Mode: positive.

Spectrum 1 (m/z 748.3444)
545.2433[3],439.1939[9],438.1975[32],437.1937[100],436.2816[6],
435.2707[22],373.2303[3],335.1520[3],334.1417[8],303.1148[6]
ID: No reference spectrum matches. Formula candidates: C41H54N3O6S2+ 0.26. Retention time: 8.6 min.

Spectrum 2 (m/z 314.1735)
314.1727[17] precursor,161.0606[29],153.1123[9],141.0672[7],138.0906[57] C8H12NO+ (C11H12O2 lost),
135.0452[16],133.0617[7],131.0495[100] C9H7O+ (C10H17NO2 lost),104.0577[8],103.0543[41] C8H7+
ID: Ion formula probably C19H24NO3+. Estimated probability 0.71. Retention time: 8.3 min.

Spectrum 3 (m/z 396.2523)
396.2549[100] precursor,311.1621[10] C20H23O3+ (C5H11N lost),283.1703[13] C19H23O2+ (C6H11NO lost),173.0590[12] C11H9O2+,161.0607[20],
140.1044[10],135.0437[66] C8H7O2+,131.0486[25] C9H7O+,119.0550[9],112.0762[10] C6H10NO+
ID: [M+H]+ of C25H33NO3; a weak lead is Piperchabamide c, O=C(C=CC=CCCCCCCC=Cc1ccc2c(c1)OCO2)N1CCCCC1 or something close to it. Estimated probability 0.55. Retention time: 11.4 min.
Ranked candidates for C25H33NO3 [M+H]+: Piperchabamide c, O=C(C=CC=CCCCCCCC=Cc1ccc2c(c1)OCO2)N1CCCCC1: 0.55 | C=CCCCNC(=O)C=CC=CCCCCCCC=Cc1ccc2c(c1)OCO2 (in silico): 0.03 | not listed: 0.42

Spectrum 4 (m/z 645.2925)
431.2471[3],357.2852[3],353.1508[3],352.1469[8],337.2389[3],
337.1574[4],336.1544[12] C19H23NNaO3+,335.2154[6] C15H31N2O6+,335.1437[31],334.1402[100] C19H21NNaO3+
ID: Tentatively Piperettine, O=C(C=CC=CC=Cc1ccc2c(c1)OCO2)N1CCCCC1 (C19H21NO3, [2M+Na]+). Class: Benzodioxoles. This ion alone may not settle the call. Estimated probability 0.64. Retention time: 8.5 min.

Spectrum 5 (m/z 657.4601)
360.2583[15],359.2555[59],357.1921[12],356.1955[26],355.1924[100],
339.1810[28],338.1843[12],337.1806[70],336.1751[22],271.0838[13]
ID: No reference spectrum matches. Formula candidates: C35H66N2O7P+ 0.12. Retention time: 10.5 min.

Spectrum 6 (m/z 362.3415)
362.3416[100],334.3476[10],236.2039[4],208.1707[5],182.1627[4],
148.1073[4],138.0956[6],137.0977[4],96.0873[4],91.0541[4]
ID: Ion formula probably C24H44NO+. Retention time: 14.1 min.

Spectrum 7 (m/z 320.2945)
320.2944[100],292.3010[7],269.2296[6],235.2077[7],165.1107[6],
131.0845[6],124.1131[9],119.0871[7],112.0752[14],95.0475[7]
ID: Ion formula probably C21H38NO+. Retention time: 13.0 min.

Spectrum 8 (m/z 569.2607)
445.6671[9],381.0977[11] C22H16NNaO4+•,314.1367[11],297.1292[19],296.1230[100] C16H19NNaO3+,
256.1409[9],181.0986[8],135.0431[13] C8H7O2+,114.0879[8],85.1146[8]
ID: [2M+Na]+ of C16H19NO3; probably Piperlonguminine, CC(C)CNC(=O)C=CC=Cc1ccc2c(c1)OCO2 or a near isomer. Class: Benzodioxoles. This ion alone may not settle the call. Estimated probability 0.79. Retention time: 7.4 min.

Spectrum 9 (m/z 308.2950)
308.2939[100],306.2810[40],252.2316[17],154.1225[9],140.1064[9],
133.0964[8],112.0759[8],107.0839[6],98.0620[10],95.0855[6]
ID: Ion formula probably C20H38NO+. Retention time: 12.5 min.

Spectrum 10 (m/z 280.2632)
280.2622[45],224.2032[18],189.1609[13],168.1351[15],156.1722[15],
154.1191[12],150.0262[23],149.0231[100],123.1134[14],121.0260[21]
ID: Ion formula probably C18H34NO+. Much of the strong signal is not assigned to this ion. Retention time: 11.4 min.

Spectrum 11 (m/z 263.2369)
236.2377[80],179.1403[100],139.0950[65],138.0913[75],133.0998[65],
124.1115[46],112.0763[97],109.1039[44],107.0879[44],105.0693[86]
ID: Ion formula probably C18H31O+. Much of the strong signal is not assigned to this ion. Retention time: 10.7 min.

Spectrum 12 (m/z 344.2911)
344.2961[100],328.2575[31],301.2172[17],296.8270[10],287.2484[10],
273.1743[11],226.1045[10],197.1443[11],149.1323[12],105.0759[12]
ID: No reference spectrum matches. No confident formula. Low-mass fragments fit 149.1323 C11H17+. Retention time: 13.9 min.

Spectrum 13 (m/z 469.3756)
341.2316[3],299.2578[3],289.1342[3],265.2045[4],264.1935[11],
247.1825[18],246.1823[100] C14H25NNaO+,191.1772[7],189.1645[4] C14H21+,121.1013[4]
ID: Ion formula probably C28H50N2NaO2+. Estimated probability 0.86. Retention time: 8.9 min.

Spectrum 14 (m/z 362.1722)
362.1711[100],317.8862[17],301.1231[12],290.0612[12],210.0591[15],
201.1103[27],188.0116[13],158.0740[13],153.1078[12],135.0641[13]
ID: The ion is C21H25NNaO3+. This ion alone may not settle the call. Much of the strong signal is not assigned to this ion. Retention time: 9.3 min.

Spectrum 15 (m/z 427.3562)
271.1128[4],241.0522[3],205.1258[10],191.0018[6],179.1055[5] C11H15O2+,
166.0951[15],165.0905[100] C10H13O2+,137.0958[13] C9H13O+,119.0854[4],109.1017[6] C8H13+
ID: C29H47O2+; most likely C29H46O2 as [M+H]+. No structure assigned. This scan alone may not settle the call. Estimated probability 0.78. Retention time: 13.1 min.
Ranked candidates for C29H46O2 [M+H]+: CC(C)=CCCC(C)=CCCC(C)CCCC1(C)CCc2c(C)c(O)c(C)c(C)c2O1: 0.06 | Cc1c(C)c2c(c(C)c1O)CCC(C)(CCCC(C)CC=CC(C)C=CCC(C)C)O2: 0.06 | not listed: 0.88

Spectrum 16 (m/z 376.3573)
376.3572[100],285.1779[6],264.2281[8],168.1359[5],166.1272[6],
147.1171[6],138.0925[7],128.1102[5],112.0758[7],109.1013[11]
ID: Ion formula probably C25H46NO+. Retention time: 14.1 min.

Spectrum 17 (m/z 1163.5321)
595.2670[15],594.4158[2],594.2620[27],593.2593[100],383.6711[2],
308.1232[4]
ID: The ion is C68H76N4NaO12+. This ion alone may not settle the call. Much of the strong signal is not assigned to this ion. Retention time: 9.6 min.

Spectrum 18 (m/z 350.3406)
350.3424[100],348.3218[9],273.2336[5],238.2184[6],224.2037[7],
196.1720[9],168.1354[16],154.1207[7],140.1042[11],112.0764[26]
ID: A weak lead: FA 18:1 amide of piperidine, C23H43NO, [M+H]+. Retention time: 13.6 min.

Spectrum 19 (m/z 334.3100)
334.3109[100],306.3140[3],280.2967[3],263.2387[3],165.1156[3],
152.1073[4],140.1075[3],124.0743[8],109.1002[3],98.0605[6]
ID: Ion formula probably C22H40NO+. Retention time: 13.4 min.

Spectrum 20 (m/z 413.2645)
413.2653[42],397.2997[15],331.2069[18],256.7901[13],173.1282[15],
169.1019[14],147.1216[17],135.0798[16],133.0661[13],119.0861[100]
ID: Ion formula probably C24H38NaO4+. This scan alone may not settle the call. Retention time: 8.7 min.

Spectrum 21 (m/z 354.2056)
354.2068[23] precursor,255.1365[8] C17H19O2+ (C5H9NO lost),161.0595[10] C10H9O2+ (C12H19NO lost),159.0430[10] C10H7O2+ (C12H21NO lost),157.0643[12] C11H9O+ (C11H19NO2 lost),
135.0445[100] C8H7O2+,131.0501[23],129.0722[11],103.0542[9] C8H7+,98.0602[12] C5H8NO+
ID: Ion formula probably C22H28NO3+. Class: Benzodioxoles. Estimated probability 0.81. Retention time: 9.7 min.

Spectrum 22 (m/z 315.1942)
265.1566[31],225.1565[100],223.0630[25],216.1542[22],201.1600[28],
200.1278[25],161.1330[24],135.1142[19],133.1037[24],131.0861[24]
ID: Ion formula probably C20H27O3+. This scan alone may not settle the call. Much of the strong signal is not assigned to this ion. Retention time: 9.6 min.

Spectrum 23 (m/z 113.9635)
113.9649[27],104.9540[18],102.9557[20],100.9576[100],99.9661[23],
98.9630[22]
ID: Reads as inorganic or metal-containing ion. Estimated probability 0.80. Retention time: 16.3 min.

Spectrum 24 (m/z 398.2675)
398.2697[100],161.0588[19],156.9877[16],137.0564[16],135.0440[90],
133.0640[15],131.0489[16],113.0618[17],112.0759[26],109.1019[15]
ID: Ion formula probably C25H36NO3+. Retention time: 11.8 min.

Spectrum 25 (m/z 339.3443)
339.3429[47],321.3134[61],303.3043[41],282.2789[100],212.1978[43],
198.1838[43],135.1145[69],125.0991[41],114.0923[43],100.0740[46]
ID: Ion formula probably C22H44NO+. The selected precursor is its M+1 isotope peak. Retention time: 13.5 min.

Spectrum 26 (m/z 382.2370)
382.2376[15] precursor,283.1731[8],227.0680[9] C14H11O3+ (C10H21N lost),175.0746[8] C11H11O2+,161.0609[31],
137.0597[11] C8H9O2+,136.0468[8],135.0442[100] C8H7O2+,131.0482[25] C9H7O+,98.0594[13] C5H8NO+
ID: C24H32NO3+; most likely C24H31NO3 as [M+H]+. No structure assigned. Class: Benzodioxoles. Estimated probability 0.82. Retention time: 10.9 min.
Ranked candidates for C24H31NO3 [M+H]+: O=C(C=CC=CCCCCCCC=Cc1ccc2c(c1)OCO2)N1CCCC1: 0.14 | not listed: 0.86

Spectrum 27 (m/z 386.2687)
313.1760[16],303.1821[17] C18H25NO3+•,267.1587[15],264.2275[14],191.1082[15],
185.0945[14] C13H13O+,149.0638[16],135.0432[100] C8H7O2+,131.0463[15],105.0658[13]
ID: Ion formula probably C24H36NO3+. Estimated probability 0.80. Retention time: 11.3 min.

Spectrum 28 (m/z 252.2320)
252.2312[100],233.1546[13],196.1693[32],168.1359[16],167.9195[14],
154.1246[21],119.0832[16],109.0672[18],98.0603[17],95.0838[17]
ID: Ion formula probably C16H30NO+. Much of the strong signal is not assigned to this ion. Retention time: 10.3 min.

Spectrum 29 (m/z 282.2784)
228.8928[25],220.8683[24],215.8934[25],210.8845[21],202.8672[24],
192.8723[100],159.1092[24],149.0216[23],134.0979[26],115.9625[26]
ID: Ion formula probably C18H36NO+. Much of the strong signal is not assigned to this ion. Retention time: 14.0 min.

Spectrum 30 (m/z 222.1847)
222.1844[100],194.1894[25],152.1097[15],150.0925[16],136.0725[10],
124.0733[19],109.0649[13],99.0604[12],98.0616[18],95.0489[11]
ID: C14H24NO+; most likely C14H23NO as [M+H]+. No structure assigned. Retention time: 8.5 min.

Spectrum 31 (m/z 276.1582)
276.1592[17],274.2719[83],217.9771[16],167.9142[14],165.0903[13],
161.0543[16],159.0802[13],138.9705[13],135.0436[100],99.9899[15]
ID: Ion formula probably C16H22NO3+. This scan alone may not settle the call. Much of the strong signal is not assigned to this ion. Retention time: 7.2 min.

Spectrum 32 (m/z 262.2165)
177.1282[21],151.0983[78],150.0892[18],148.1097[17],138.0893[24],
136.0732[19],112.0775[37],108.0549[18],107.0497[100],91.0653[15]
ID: Ion formula probably C17H28NO+. Retention time: 10.2 min.

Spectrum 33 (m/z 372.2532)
372.2552[68] precursor,250.2164[21] C16H28NO+ (C7H6O2 lost),196.1705[7] C12H22NO+ (C11H12O2 lost),192.9774[7],178.0147[7],
177.0910[9] C11H13O2+ (C12H21NO lost),145.0664[9],136.0495[7],135.0441[100] C8H7O2+,112.0768[31]
ID: C23H34NO3+; most likely C23H33NO3 as [M+H]+. No structure assigned. Estimated probability 0.82. Retention time: 11.0 min.
Ranked candidates for C23H33NO3 [M+H]+: 11-(1,3-benzodioxol-5-yl)-1-piperidin-1-ylundec-10-en-1-one, O=C(CCCCCCCCC=Cc1ccc2c(c1)OCO2)N1CCCCC1 (in silico): 0.11 | not listed: 0.89

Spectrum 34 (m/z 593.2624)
593.2587[100] precursor,461.1584[11],423.2383[13] C27H32N2NaO+ (C7H6O5 lost),369.2056[15] C23H29O4+,348.1638[12],
340.1874[11],309.1305[14],308.1226[53],224.1993[16],203.1280[11] C10H19O4+
ID: Ion formula probably C34H38N2NaO6+. Class: Benzodioxoles. This ion alone may not settle the call. Estimated probability 0.88. Retention time: 8.9 min.

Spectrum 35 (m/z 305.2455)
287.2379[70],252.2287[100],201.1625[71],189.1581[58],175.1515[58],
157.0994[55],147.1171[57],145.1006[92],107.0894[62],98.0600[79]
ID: The ion is C18H34NaO2+. This ion alone may not settle the call. Much of the strong signal is not assigned to this ion. Retention time: 12.6 min.

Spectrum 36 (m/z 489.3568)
425.3391[64] C29H45O2+ (CH2O2 + H2O lost),407.3289[97] C29H43O+ (CH6O4 lost),395.3307[36] C28H43O+ (C2H6O4 lost),219.1739[60] C15H23O+,205.1568[100] C14H21O+,
203.1757[65],201.1622[94] C15H21+,189.1628[89] C14H21+,177.1646[58] C13H21+,145.1009[42] C11H13+
ID: [M+H]+ of C30H48O5; probably euscaphic acid, CC1CCC2(C(=O)O)CCC3(C)C(=CCC4C5(C)CC(O)C(O)C(C)(C)C5CCC43C)C2C1(C)O or a near isomer. Class: Prenol lipids. Estimated probability 0.88. Retention time: 7.5 min.
Ranked candidates for C30H48O5 [M+H]+: euscaphic acid, CC1CCC2(C(=O)O)CCC3(C)C(=CCC4C5(C)CC(O)C(O)C(C)(C)C5CCC43C)C2C1(C)O: 0.47 | arjunic acid, CC1(C)CCC2(C(=O)O)CCC3(C)C(=CCC4C5(C)CC(O)C(O)C(C)(C)C5CCC43C)C2C1O: 0.07 | CC(C(=O)O)C1(O)CCC2C3=CCC4C5(C)CC(O)C(O)C(C)(C)C5CCC4(C)C3(C)CCC21C: 0.04 | CC1(C)CCC2(C(=O)O)CCC3(C)C(=CCC4C5(C)CC(O)C(O)C(C)(C)C5CCC43C)C2(O)C1: 0.04 | not listed: 0.38

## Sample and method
Organism or sample type: Homo sapiens
Mass spectrometer: maXis
Study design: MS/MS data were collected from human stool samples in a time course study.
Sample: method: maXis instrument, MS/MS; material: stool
Project: Human Stool Study from Human Stool
Repository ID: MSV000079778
